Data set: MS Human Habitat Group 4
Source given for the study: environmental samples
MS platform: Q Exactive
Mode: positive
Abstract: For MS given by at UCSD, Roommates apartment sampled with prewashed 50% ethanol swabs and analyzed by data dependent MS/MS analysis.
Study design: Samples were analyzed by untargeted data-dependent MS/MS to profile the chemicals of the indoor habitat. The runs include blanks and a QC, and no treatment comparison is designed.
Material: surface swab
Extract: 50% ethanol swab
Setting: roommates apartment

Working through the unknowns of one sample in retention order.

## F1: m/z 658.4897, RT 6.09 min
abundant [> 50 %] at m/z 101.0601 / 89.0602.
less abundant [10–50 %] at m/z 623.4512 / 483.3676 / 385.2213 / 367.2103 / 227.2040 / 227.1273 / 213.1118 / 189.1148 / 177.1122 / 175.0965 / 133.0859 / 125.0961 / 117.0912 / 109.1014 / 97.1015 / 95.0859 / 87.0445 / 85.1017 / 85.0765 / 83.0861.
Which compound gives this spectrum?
Fragments with one fitting formula: 125.0961 C8H13O+, 117.0912 C6H13O2+, 109.1014 C8H13+, 101.0601 C5H9O2+, 97.1015 C7H13+, 95.0859 C7H11+, 89.0602 C4H9O2+, 87.0445 C4H7O2+, 85.1017 C6H13+, 85.0765 C4H9N2+, 83.0861 C6H11+. Commonly read as 89.0602 (polyethylene glycol unit), though other structures fit. Tentative formulas, best first: C36H68NO9+ (88% of fragment height). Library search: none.

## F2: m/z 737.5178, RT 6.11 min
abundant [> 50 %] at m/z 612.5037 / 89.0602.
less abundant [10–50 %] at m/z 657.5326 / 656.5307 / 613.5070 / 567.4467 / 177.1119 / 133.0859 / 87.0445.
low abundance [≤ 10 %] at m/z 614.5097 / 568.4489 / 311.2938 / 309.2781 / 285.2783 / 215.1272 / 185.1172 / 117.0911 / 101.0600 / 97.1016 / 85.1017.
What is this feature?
Fragments with one fitting formula: 117.0911 C6H13O2+, 101.0600 C5H9O2+, 97.1016 C7H13+, 89.0602 C4H9O2+, 87.0445 C4H7O2+, 85.1017 C6H13+. Commonly read as 89.0602 (polyethylene glycol unit), though other structures fit. Formula: undetermined. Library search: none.

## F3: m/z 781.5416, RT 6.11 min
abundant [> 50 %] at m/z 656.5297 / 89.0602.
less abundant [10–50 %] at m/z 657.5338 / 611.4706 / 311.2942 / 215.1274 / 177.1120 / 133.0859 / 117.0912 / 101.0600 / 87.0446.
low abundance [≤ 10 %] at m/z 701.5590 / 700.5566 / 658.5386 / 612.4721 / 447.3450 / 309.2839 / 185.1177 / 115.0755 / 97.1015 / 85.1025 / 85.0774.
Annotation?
Fragments with one fitting formula: 117.0912 C6H13O2+, 115.0755 C6H11O2+, 101.0600 C5H9O2+, 97.1015 C7H13+, 89.0602 C4H9O2+, 87.0446 C4H7O2+. Commonly read as 89.0602 (polyethylene glycol unit), though other structures fit. Formula: undetermined. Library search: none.

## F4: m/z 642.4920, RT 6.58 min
abundant [> 50 %] at m/z 133.0859 / 117.0912 [C6H13O2+] / 89.0602.
less abundant [10–50 %] at m/z 447.3556 / 309.2831 / 255.2355 / 233.1774 [C15H23NO+•] / 177.1120 / 175.1351 [C12H17N+•] / 173.1534 [C10H21O2+] / 128.0820 / 115.1119 [C7H15O+] / 115.0766 / 101.0724 / 101.0611 / 90.0553 [C3H8NO2+] / 87.0445 [C4H7O2+] / 85.1024 / 85.0765.
low abundance [≤ 10 %] at m/z 126.1036 / 110.0723 / 87.0928.
What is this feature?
Ion formula probably C36H68NO8+. Estimated probability 0.60.

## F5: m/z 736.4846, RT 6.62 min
abundant [> 50 %] at m/z 133.0860 / 89.0602 [C4H9O2+].
less abundant [10–50 %] at m/z 656.5303 / 640.5258 / 639.5030 [C34H71O10+ (loss of H3NO3S)] / 529.4083 / 177.1120 [C8H17O4+] / 117.0912 [C6H13O2+] / 87.0446 [C4H7O2+] / 85.1017 [C6H13+].
low abundance [≤ 10 %] at m/z 657.5315 / 573.4340 [C32H61O8+] / 530.4116 / 415.2527 [C18H39O10+] / 357.3362 [C22H45O3+] / 313.3100 [C20H41O2+] / 128.1186 / 111.1185 / 101.0603 [C5H9O2+] / 97.1017 [C7H13+] / 85.0766 / 83.0860 [C6H11+].
What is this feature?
[M+NH4]+ of C34H70O13S; a weak lead is CCCCCCCCCCCCCCCCOCCOCCOCCOCCOCCOCCOCCOCCOCCOS(=O)(=O)O or something close to it. Estimated probability 0.56.
Structure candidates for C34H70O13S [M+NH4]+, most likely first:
  CCCCCCCCCCCCCCCCOCCOCCOCCOCCOCCOCCOCCOCCOCCOS(=O)(=O)O, p=56%
  none of these, p=44%

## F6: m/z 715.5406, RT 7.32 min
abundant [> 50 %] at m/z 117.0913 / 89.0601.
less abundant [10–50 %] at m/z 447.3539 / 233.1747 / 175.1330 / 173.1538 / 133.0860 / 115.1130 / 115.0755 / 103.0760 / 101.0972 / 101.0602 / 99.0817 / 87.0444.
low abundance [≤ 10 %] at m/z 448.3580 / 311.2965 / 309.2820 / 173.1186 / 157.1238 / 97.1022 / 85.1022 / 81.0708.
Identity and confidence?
Fragments with one fitting formula: 173.1538 C10H21O2+, 117.0913 C6H13O2+, 115.0755 C6H11O2+, 103.0760 C5H11O2+, 101.0602 C5H9O2+, 89.0601 C4H9O2+, 87.0444 C4H7O2+. Commonly read as 89.0601 (polyethylene glycol unit), though other structures fit. Formula: undetermined. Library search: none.

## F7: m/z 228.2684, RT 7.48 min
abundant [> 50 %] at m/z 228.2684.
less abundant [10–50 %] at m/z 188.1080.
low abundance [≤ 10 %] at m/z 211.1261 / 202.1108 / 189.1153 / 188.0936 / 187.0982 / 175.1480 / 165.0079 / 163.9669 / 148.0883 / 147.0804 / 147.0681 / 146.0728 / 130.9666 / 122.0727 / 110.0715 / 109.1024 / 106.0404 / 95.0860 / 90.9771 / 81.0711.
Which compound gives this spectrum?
Ion formula probably C15H34N+. The call may need more than this one scan.
